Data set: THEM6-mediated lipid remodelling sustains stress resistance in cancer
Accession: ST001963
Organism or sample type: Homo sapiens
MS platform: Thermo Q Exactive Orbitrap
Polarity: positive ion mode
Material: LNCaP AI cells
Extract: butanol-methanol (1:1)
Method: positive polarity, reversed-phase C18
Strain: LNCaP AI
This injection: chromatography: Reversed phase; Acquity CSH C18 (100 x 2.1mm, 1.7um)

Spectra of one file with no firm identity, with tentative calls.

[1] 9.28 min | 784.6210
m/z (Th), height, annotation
86.0967, 3, 
184.0736, 100, C5H15NO4P+
725.4954, 1, 
Best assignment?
Ion formula probably C45H87NO7P+.

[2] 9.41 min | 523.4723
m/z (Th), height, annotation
57.0704, 19, C4H9+
71.0857, 32, C5H11+
81.0699, 9, C6H9+
83.0856, 8, C6H11+
85.1013, 22, C6H13+
95.0858, 23, C7H11+
109.1017, 9, C8H13+
167.0665, 6, 
196.2333, 6, 
211.2061, 10, C14H27O+
263.7553, 6, 
383.2668, 6, 
523.4714, 100, precursor
Which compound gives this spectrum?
Ion formula probably C33H63O4+.

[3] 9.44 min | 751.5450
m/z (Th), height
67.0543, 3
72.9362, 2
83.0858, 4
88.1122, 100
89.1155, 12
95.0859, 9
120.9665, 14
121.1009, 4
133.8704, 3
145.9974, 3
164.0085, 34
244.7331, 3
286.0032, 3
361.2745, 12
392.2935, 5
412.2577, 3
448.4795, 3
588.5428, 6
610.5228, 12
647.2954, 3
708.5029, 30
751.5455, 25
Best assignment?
Likely the lipid PE O-36:3 (C41H78NO7P, [M+Na]+). What was isolated is the M+1 isotope of that ion.

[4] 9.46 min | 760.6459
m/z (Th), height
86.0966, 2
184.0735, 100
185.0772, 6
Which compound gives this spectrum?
Lipid SM 38:1;O2 (C43H87N2O6P, [M+H]+); chains and positions are not fixed. What was isolated is the M+1 isotope of that ion.

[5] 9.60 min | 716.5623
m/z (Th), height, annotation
54.0098, 6, 
95.0850, 9, C7H11+
117.0912, 7, C6H13O2+
117.8536, 7, 
129.9310, 6, 
304.8279, 7, 
327.2895, 81, C20H39O3+
339.2897, 100, C21H39O3+
364.3513, 8, 
378.2768, 14, C19H41NO4P+
390.2758, 11, C20H41NO4P+
454.0653, 7, 
Best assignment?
Ion formula probably C40H79NO7P+.

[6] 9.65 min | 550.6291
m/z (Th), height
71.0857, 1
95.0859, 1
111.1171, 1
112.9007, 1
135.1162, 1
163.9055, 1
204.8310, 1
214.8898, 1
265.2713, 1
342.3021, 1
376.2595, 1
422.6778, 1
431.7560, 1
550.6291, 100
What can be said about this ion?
The ion is C38H80N+.

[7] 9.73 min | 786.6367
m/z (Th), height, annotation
86.0965, 2, 
184.0735, 100, C5H15NO4P+
185.0771, 5, 
What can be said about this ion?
Ion formula probably C45H89NO7P+.

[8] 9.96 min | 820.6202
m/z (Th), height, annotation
86.0966, 26, C5H12N+
86.8893, 14, 
145.9500, 13, 
164.0087, 86, C2H8NNaO4P+
174.8377, 15, 
342.2221, 15, C25H28N+
483.3280, 16, 
541.3237, 15, 
615.5724, 20, 
637.5506, 31, 
657.5753, 27, 
679.5613, 73, 
745.3755, 18, 
761.5452, 100, C43H79NaO7P+
794.2439, 18, 
What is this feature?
Likely the lipid PC O-38:3 (C46H88NO7P, [M+Na]+).

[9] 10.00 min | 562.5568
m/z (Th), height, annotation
74.8813, 5, 
87.9836, 6, 
106.9260, 6, 
168.1885, 7, 
278.2844, 100, C19H36N+
296.2939, 10, C19H38NO+
Which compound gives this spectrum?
A weak lead: Cer 37:1;O2, C37H73NO3, [M+H-H2O]+.

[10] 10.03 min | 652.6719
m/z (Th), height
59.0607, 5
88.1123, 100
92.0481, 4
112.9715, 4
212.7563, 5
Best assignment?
Fragments with one fitting formula: 88.1123 C5H14N+. Formula candidates: C41H86N3O2+ (66% of fragment height).

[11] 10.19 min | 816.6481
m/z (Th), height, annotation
86.0964, 3, 
184.0735, 100, C5H15NO4P+
816.6528, 3, precursor
Identity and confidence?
Ion C46H91NO8P+, likely [M+H]+ of C46H90NO8P; structure open. Likely class: Glycerophospholipids.

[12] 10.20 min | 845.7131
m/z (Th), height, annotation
109.0351, 4, 
184.0732, 100, C5H15NO4P+
251.1905, 4, 
538.5162, 5, 
647.4041, 4, 
748.5260, 12, 
What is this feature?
Ion formula probably C48H98N2O7P+.

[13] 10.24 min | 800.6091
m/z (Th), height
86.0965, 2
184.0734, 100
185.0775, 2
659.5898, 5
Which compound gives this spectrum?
Ion formula probably C45H85NO8P+. What was isolated is the M+2 isotope of that ion.

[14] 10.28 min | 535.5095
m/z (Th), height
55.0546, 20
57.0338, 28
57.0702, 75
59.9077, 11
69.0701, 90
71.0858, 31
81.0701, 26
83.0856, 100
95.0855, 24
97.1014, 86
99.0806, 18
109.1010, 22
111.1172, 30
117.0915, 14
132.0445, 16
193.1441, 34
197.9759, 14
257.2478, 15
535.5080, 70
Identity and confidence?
Formula candidates: C35H67O3+ (83% of fragment height). Top candidate: [M+H]+ of C35H66O3. If C35H67O3+: fragment formulas: 257.2478 C16H33O2+, 117.0915 C6H13O2+, 111.1172 C8H15+, 109.1010 C8H13+, 99.0806 C6H11O+, 97.1014 C7H13+, 95.0855 C7H11+, 83.0856 C6H11+, 81.0701 C6H9+, 71.0858 C5H11+, 69.0701 C5H9+, 57.0702 C4H9+, 57.0338 C3H5O+, 55.0546 C4H7+.

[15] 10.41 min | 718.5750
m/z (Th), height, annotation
65.9760, 10, 
123.9449, 10, 
158.9311, 11, 
184.0739, 45, C5H15NO4P+
291.2348, 14, 
327.2890, 100, C20H39O3+
347.9302, 10, 
365.6595, 13, 
392.2932, 17, C20H43NO4P+
412.4186, 12, 
453.7259, 11, 
498.8170, 14, 
499.0184, 11, 
635.1923, 14, 
What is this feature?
Likely the lipid PE O-35:1 (C40H80NO7P, [M+H]+).

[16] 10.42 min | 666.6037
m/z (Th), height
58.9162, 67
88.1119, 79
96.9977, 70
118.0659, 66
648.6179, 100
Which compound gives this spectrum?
Ion formula probably C41H80NO5+. This scan alone may not settle the call. Some main peaks are unassigned, so the spectrum may be mixed.

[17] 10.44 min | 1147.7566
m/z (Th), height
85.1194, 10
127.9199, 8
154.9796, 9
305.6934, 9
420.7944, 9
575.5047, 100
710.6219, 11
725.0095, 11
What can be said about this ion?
Ion formula probably C61H113O15P2+. This ion alone may not settle the call. Some main peaks are unassigned, so the spectrum may be mixed.

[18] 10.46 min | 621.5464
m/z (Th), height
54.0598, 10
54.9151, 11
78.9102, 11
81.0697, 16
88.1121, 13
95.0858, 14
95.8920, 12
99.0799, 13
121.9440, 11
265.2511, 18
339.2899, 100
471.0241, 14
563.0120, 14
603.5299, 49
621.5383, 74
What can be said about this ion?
Fragments with one fitting formula: 95.0858 C7H11+, 88.1121 C5H14N+, 81.0697 C6H9+.

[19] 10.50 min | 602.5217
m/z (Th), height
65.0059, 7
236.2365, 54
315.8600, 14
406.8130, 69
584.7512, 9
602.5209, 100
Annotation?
Reads as inorganic or metal-containing ion.

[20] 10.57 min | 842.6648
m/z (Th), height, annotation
86.0966, 2, 
184.0735, 100, C5H15NO4P+
842.6686, 3, precursor
Identity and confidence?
Ion C48H93NO8P+, likely [M+H]+ of C48H92NO8P; structure open. Likely class: Glycerophospholipids.

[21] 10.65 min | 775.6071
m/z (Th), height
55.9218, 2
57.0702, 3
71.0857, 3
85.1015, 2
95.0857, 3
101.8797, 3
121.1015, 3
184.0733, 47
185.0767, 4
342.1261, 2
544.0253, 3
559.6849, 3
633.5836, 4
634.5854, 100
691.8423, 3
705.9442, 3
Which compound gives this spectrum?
The ion is C43H85NO8P+. What was isolated is the M+1 isotope of that ion.

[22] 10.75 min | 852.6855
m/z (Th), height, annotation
68.5944, 3, 
74.6951, 3, 
86.6807, 3, 
91.3744, 20, 
93.4256, 3, 
101.7335, 3, 
115.3514, 3, 
148.7365, 3, 
182.4809, 3, 
184.0735, 100, C5H15NO4P+
223.7196, 3, 
315.9778, 4, 
463.7133, 3, 
Which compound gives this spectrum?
Likely the lipid PC O-42:4 (C50H94NO7P, [M+H]+).
